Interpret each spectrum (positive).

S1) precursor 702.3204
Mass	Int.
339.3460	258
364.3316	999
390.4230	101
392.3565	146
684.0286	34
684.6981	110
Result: Ranked ion formulas (unconfirmed): C31H54NNaO13P+ (55% of fragment height). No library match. It comes off at 59.2 min.

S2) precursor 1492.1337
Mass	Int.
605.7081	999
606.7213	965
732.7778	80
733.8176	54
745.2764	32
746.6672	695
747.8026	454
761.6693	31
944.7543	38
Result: Ion formula probably C82H161N2O16P2+. This ion alone may not settle the call. Much of the strong signal is not assigned to this ion. It comes off at 59.4 min.

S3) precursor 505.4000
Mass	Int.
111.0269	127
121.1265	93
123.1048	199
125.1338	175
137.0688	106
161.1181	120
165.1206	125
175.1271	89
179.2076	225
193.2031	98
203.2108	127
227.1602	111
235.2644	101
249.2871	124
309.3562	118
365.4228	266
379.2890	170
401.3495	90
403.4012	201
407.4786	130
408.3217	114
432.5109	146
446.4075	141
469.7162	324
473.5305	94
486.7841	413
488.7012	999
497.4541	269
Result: Ion formula probably C30H53N2O4+. This scan alone may not settle the call. Much of the strong signal is not assigned to this ion. It comes off at 59.5 min.

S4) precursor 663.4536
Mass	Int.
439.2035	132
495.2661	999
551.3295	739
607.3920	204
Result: Likely Tris(2,4-di-tert-butylphenyl)phosphate, CC(C)(C)c1ccc(OP(=O)(Oc2ccc(C(C)(C)C)cc2C(C)(C)C)Oc2ccc(C(C)(C)C)cc2C(C)(C)C)c(C(C)(C)C)c1 (C42H63O4P, [M+H]+). Likely class: Organic phosphoric acids and derivatives. Confidence 0.80. It comes off at 59.5 min.
Structure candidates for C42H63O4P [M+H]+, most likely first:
Tris(2,4-di-tert-butylphenyl)phosphate, CC(C)(C)c1ccc(OP(=O)(Oc2ccc(C(C)(C)C)cc2C(C)(C)C)Oc2ccc(C(C)(C)C)cc2C(C)(C)C)c(C(C)(C)C)c1, p=0.80
tris(3,5-ditert-butylphenyl) phosphate, CC(C)(C)c1cc(OP(=O)(Oc2cc(C(C)(C)C)cc(C(C)(C)C)c2)Oc2cc(C(C)(C)C)cc(C(C)(C)C)c2)cc(C(C)(C)C)c1, p=0.04
something else, p=0.16
Peaks:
439.2035 = C26H32O4P+
495.2661 = C30H40O4P+
551.3295 = C34H48O4P+
607.3920 = C38H56O4P+ (loss of C4H8)

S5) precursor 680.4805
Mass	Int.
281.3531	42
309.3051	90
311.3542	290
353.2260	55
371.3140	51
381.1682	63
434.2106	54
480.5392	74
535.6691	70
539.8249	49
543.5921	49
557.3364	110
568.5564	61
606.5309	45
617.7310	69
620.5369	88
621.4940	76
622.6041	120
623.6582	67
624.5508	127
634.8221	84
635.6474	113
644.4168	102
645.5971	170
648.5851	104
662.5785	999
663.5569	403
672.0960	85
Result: Ion formula probably C42H67NO4P+. This ion alone may not settle the call. Much of the strong signal is not assigned to this ion. It comes off at 59.6 min.

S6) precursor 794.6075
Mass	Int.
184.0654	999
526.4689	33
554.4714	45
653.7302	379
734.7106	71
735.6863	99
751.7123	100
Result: A weak lead: PC 38:3, C46H86NO8P, [M+H-H2O]+. Confidence 0.51. It comes off at 59.7 min.
Peaks:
554.4714 = C33H65NO3P+

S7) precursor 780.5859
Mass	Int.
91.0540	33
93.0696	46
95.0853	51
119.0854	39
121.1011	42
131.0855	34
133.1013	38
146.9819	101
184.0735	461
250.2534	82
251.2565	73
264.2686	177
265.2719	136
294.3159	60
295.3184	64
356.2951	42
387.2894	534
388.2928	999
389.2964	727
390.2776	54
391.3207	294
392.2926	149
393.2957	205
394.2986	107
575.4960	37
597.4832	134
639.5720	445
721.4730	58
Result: Ion formula probably C45H81NO7P+. What was isolated is the M+2 isotope of that ion. Confidence 0.50. It comes off at 60.0 min.

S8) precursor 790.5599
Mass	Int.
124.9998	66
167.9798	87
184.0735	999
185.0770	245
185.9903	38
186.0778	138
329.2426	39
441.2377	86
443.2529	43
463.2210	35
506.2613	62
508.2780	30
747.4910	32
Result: A weak lead: PS 36:1, C42H80NO10P, [M+H]+. This spectrum alone may not be enough to confirm it. Confidence 0.57. It comes off at 60.1 min.
Peaks:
124.9998 = C2H6O4P+
184.0735 = C5H15NO4P+

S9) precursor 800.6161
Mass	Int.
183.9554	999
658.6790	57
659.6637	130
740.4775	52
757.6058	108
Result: Ion formula probably C45H87NO8P+. Confidence 0.51. It comes off at 60.8 min.

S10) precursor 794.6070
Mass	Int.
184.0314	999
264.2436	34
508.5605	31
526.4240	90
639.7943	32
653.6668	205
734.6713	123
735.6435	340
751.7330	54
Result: Likely formula C46H84NO7P ([M+H]+, ion C46H85NO7P+). Confidence 0.81. It comes off at 60.8 min.

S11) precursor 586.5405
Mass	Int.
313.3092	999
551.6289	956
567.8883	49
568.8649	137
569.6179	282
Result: Ion formula probably C35H72NO5+. This scan alone may not settle the call. Much of the strong signal is not assigned to this ion. It comes off at 60.8 min.

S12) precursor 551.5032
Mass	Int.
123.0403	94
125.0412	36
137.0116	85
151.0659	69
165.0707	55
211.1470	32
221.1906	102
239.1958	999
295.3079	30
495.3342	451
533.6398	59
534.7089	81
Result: Ion formula probably C35H67O4+. This scan alone may not settle the call. Much of the strong signal is not assigned to this ion. It comes off at 60.9 min.

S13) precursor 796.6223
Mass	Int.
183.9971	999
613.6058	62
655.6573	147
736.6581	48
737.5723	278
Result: Ion formula probably C46H87NO7P+. This scan alone may not settle the call. Much of the strong signal is not assigned to this ion. It comes off at 60.9 min.

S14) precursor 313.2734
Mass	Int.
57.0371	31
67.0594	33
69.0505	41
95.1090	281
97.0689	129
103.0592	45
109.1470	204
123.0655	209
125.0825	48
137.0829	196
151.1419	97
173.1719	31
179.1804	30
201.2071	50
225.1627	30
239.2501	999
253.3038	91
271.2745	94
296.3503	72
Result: The ion is C19H37O3+. This scan alone may not settle the call. Much of the strong signal is not assigned to this ion. It comes off at 61.0 min.

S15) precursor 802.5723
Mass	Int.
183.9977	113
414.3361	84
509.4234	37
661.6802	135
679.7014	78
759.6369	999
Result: Ion formula probably C45H82NNaO7P+. This scan alone may not settle the call. Much of the strong signal is not assigned to this ion. It comes off at 61.0 min.

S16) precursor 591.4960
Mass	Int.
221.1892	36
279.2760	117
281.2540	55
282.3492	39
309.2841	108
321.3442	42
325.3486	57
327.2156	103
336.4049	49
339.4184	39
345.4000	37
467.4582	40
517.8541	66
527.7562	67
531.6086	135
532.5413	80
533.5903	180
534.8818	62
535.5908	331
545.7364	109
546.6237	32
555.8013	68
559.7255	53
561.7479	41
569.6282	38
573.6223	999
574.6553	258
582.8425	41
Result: The ion is C35H68NaO5+. This scan alone may not settle the call. It comes off at 61.0 min.

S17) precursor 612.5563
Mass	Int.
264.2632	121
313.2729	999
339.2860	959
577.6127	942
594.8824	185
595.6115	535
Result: Likely formula C37H70O5 ([M+NH4]+, ion C37H74NO5+). Much of the strong signal is not assigned to this ion. It comes off at 61.1 min.

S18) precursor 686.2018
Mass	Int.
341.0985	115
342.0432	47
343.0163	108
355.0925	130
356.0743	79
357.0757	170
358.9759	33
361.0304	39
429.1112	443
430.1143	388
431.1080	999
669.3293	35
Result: Reads as siloxane background ion. This scan alone may not settle the call. Confidence 0.93. It comes off at 61.1 min.

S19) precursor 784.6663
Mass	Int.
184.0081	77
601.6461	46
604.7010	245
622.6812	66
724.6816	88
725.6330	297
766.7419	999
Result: The ion is C46H90NO8+. This scan alone may not settle the call. Much of the strong signal is not assigned to this ion. It comes off at 61.2 min.

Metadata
Species: Homo sapiens
Mass spectrometer: LTQ Orbitrap Velos
Study design: Primary human lung fibroblasts were infected with recombinant MERS coronavirus (icMERS-CoV) or mock-infected, and cells were collected over a 0 to 48 h time course for lipidomics. The design compares infected with time-matched mock cells, with five replicates per condition.
Time: 0 h
Material: primary lung fibroblasts
Method: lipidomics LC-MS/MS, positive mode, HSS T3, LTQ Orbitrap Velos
Treatment: mock infection (no virus)
Title: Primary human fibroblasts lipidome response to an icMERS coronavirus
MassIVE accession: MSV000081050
